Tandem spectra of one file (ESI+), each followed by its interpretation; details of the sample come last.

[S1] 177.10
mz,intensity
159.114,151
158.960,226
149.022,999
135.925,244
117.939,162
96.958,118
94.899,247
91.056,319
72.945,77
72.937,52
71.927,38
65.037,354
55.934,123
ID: Likely inorganic or metal-containing ion. This scan alone may not settle the call. Estimated probability 0.78. tR 9.1 min.

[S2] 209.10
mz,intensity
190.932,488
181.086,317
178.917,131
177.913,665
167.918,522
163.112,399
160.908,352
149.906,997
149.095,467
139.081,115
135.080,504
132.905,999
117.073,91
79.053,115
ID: Likely inorganic or metal-containing ion. Estimated probability 0.80. The spectrum may be mixed. tR 9.1 min.

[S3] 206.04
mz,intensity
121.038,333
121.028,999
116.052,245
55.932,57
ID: Likely inorganic or metal-containing ion. This scan alone may not settle the call. Estimated probability 0.78. tR 9.1 min.

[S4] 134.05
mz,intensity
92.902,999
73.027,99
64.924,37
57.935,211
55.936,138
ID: Likely inorganic or metal-containing ion. Estimated probability 0.80. tR 9.1 min.

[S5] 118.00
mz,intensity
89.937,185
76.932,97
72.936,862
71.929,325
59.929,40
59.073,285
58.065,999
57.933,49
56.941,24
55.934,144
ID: Likely inorganic or metal-containing ion. Estimated probability 0.80. tR 9.1 min.

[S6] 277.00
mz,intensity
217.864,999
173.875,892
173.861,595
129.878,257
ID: Likely inorganic or metal-containing ion. This scan alone may not settle the call. Estimated probability 0.78. tR 9.1 min.

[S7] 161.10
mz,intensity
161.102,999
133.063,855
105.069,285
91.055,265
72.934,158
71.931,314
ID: Likely inorganic or metal-containing ion. This scan alone may not settle the call. Estimated probability 0.78. tR 9.1 min.

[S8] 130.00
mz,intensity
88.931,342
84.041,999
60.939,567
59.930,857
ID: Likely inorganic or metal-containing ion. Estimated probability 0.80. tR 9.1 min.

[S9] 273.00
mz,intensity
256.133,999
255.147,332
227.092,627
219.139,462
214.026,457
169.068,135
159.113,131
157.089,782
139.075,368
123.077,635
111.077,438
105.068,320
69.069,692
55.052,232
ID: Likely inorganic or metal-containing ion. This scan alone may not settle the call. Estimated probability 0.78. tR 9.1 min.

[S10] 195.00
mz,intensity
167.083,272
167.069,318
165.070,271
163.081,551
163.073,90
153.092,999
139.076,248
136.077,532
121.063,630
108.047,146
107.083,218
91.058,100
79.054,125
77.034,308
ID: Unassigned. The spectrum may be mixed. tR 9.1 min.

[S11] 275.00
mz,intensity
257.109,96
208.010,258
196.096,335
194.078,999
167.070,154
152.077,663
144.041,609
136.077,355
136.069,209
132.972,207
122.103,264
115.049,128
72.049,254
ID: Likely inorganic or metal-containing ion. This scan alone may not settle the call. Estimated probability 0.78. tR 9.1 min.

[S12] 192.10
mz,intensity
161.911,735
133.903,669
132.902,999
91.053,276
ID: Likely inorganic or metal-containing ion. This scan alone may not settle the call. Estimated probability 0.78. The spectrum may be mixed. tR 9.1 min.

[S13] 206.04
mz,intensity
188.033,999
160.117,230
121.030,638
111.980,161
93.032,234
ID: Likely inorganic or metal-containing ion. This scan alone may not settle the call. Estimated probability 0.78. The spectrum may be mixed. tR 9.1 min.

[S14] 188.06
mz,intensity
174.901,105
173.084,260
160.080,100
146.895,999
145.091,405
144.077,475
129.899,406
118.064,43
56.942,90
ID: Likely inorganic or metal-containing ion. This scan alone may not settle the call. Estimated probability 0.78. tR 9.1 min.

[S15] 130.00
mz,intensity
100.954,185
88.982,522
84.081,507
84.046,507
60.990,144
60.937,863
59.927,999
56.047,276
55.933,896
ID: Likely inorganic or metal-containing ion. Estimated probability 0.80. tR 9.1 min.

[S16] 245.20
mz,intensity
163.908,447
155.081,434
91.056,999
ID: Likely inorganic or metal-containing ion. This scan alone may not settle the call. Estimated probability 0.78. tR 9.1 min.

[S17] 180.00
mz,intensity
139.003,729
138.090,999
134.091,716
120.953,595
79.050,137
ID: Likely inorganic or metal-containing ion. This scan alone may not settle the call. Estimated probability 0.78. tR 9.1 min.

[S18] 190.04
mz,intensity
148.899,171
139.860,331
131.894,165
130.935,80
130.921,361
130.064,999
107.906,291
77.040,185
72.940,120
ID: Likely inorganic or metal-containing ion. This scan alone may not settle the call. Estimated probability 0.78. tR 9.1 min.

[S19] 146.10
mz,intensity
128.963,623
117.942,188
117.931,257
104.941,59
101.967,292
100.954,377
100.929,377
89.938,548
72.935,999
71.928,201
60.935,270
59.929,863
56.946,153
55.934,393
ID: Likely inorganic or metal-containing ion. Estimated probability 0.80. tR 9.1 min.

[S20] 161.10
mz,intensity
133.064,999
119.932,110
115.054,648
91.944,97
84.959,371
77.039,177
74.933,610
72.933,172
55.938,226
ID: Likely inorganic or metal-containing ion. This scan alone may not settle the call. Estimated probability 0.78. tR 9.1 min.

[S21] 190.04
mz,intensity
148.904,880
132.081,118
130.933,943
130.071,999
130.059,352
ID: Likely inorganic or metal-containing ion. This scan alone may not settle the call. Estimated probability 0.78. tR 9.1 min.

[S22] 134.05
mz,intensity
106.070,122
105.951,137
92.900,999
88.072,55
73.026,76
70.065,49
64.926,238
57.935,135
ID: Likely inorganic or metal-containing ion. Estimated probability 0.80. tR 9.1 min.

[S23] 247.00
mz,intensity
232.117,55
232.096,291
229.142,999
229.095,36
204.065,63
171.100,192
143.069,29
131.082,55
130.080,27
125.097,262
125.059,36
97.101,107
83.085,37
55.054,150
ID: Fragments with one fitting formula: 55.054 C4H7+. tR 9.1 min.

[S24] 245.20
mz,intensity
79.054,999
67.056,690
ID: Likely inorganic or metal-containing ion. This scan alone may not settle the call. Estimated probability 0.78. tR 9.1 min.

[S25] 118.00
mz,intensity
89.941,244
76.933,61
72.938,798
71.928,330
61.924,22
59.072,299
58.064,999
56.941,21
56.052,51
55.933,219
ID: Likely inorganic or metal-containing ion. Estimated probability 0.80. tR 9.1 min.

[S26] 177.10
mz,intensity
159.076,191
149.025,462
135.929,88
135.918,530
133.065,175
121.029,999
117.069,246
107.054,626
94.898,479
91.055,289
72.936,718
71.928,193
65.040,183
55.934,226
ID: Likely inorganic or metal-containing ion. This scan alone may not settle the call. Estimated probability 0.78. tR 9.1 min.

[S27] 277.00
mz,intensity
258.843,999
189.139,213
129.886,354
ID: Likely inorganic or metal-containing ion. This scan alone may not settle the call. Estimated probability 0.78. tR 9.1 min.

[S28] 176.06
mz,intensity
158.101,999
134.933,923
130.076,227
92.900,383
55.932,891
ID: Likely inorganic or metal-containing ion. This scan alone may not settle the call. Estimated probability 0.78. tR 9.1 min.

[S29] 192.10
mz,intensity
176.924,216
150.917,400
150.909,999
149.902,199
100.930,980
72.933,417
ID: Likely inorganic or metal-containing ion. This scan alone may not settle the call. Estimated probability 0.78. tR 9.1 min.

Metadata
Organism: Mus musculus
MS platform: ABI Sciex 5600 TripleTOF
Run details: genotype: Ahr knockout (Ahr-/-); material: serum; treatment: none (chow diet); chromatography: Reversed phase; ACQUITY UPLC BEH C18 (100 x 2.1mm,1.7um)
Study: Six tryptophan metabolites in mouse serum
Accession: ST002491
